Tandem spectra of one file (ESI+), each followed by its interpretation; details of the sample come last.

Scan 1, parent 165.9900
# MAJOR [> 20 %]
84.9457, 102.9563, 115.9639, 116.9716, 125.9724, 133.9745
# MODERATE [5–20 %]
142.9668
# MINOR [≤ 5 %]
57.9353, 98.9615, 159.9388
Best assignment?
Likely inorganic or metal-containing ion. Elutes at 3.7 min.

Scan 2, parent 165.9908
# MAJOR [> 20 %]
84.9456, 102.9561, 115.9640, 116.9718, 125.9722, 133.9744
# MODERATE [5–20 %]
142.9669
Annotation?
Likely inorganic or metal-containing ion. Elutes at 4.9 min.

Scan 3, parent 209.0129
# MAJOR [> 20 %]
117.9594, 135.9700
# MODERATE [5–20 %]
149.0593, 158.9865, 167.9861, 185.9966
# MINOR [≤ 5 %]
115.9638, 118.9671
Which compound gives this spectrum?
Likely inorganic or metal-containing ion. Elutes at 5.9 min.

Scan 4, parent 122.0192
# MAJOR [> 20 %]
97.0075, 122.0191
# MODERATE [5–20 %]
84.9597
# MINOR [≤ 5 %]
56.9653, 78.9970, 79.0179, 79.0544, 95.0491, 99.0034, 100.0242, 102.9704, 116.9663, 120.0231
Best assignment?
Formula: undetermined. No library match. Elutes at 9.2 min.

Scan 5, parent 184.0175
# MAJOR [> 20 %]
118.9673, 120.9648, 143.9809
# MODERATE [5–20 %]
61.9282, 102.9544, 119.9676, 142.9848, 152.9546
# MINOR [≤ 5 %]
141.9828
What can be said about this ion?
Likely inorganic or metal-containing ion. Elutes at 11.4 min.

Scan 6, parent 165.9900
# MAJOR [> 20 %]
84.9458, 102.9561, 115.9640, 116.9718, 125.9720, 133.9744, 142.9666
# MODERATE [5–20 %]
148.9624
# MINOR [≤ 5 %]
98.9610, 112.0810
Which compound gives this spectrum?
Likely inorganic or metal-containing ion. Elutes at 12.2 min.

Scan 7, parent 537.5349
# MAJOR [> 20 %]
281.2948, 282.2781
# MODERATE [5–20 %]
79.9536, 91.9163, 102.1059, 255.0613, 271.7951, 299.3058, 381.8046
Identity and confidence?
Tentatively N-[2-(hexadecanoylamino)ethyl]hexadecanamide, CCCCCCCCCCCCCCCC(=O)NCCNC(=O)CCCCCCCCCCCCCCC or a related isomer (C34H68N2O2, [M+H]+). Likely class: Fatty Acyls. Elutes at 12.7 min.
Chance of each structure for C34H68N2O2 [M+H]+: N-[2-(hexadecanoylamino)ethyl]hexadecanamide, CCCCCCCCCCCCCCCC(=O)NCCNC(=O)CCCCCCCCCCCCCCC: 41%; 2-hexyl-N-[2-(2-hexyldecanoylamino)ethyl]decanamide, CCCCCCCCC(CCCCCC)C(=O)NCCNC(=O)C(CCCCCC)CCCCCCCC: 4%; not listed: 55%
Annotated peaks: 281.2948 = C18H37N2+; 282.2781 = C18H36NO+; 299.3058 = C18H39N2O+

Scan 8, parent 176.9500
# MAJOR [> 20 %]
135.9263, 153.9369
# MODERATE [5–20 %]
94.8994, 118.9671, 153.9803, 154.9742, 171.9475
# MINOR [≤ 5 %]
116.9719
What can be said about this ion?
Likely inorganic or metal-containing ion. Elutes at 14.0 min.

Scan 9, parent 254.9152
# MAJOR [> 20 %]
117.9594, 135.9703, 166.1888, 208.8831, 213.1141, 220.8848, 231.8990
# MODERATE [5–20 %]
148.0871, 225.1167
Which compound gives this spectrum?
Likely inorganic or metal-containing ion. Elutes at 14.0 min.

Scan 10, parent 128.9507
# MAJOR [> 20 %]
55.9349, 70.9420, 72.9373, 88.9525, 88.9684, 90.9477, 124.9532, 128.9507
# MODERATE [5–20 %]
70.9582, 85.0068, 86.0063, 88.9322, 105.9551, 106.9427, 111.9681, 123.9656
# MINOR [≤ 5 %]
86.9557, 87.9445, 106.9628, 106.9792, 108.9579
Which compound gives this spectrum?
Likely inorganic or metal-containing ion. Elutes at 14.5 min.

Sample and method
MS platform: Q Exactive
Method: C18 positive mode Q Exactive
Run type: blank
Title: ONR Primary - Human-Plasma
